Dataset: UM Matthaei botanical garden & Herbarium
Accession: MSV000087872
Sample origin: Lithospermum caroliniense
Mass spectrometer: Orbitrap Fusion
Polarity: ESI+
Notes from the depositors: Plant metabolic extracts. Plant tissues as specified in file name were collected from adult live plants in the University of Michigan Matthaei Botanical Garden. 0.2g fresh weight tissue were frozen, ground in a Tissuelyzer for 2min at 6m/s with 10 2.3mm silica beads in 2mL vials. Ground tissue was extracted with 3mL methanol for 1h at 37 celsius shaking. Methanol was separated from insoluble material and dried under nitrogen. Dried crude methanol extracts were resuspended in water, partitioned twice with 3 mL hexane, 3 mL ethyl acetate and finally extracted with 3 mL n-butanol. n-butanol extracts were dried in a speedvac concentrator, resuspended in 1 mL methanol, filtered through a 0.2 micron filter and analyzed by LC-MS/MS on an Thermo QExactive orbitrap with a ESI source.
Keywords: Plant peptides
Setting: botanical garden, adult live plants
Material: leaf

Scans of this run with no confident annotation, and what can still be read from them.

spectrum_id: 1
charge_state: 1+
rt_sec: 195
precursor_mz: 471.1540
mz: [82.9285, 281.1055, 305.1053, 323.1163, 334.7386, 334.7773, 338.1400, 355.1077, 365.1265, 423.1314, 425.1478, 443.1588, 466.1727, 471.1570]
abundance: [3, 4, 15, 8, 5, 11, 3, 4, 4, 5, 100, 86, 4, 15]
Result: Losses from the precursor: CO to 443.1588, CH2O2 to 425.1478. Candidate ion formulas, none certain: C19H27N4O8S+ (63% of fragment height); C18H31O12S+ (63% of fragment height).

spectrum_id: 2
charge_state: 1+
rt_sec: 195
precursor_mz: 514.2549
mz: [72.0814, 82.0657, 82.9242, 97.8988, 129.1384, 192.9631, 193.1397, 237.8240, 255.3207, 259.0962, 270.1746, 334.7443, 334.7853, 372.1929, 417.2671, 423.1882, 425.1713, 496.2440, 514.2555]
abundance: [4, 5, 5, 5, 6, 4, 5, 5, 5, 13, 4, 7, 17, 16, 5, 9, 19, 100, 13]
label: [null, "C5H8N+", null, null, "C7H17N2+", null, null, null, null, "C15H15O4+", null, null, null, null, null, null, "C23H25N2O6+ (C4H11NO lost)", "C27H34N3O6+ (H2O lost)", "C27H36N3O7+ (precursor)"]
Result: Tentative composition C27H36N3O7+.

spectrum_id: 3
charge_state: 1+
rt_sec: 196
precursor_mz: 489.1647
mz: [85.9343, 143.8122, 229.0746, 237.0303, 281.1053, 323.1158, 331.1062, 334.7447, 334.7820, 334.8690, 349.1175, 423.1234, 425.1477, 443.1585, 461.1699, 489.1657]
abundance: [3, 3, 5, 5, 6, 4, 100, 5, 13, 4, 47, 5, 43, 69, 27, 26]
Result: Losses from the precursor: CO to 461.1699, CH2O2 to 443.1585, CH2O2 + H2O to 425.1477. Candidate ion formulas, none certain: C19H29N4O9S+ (80% of fragment height).
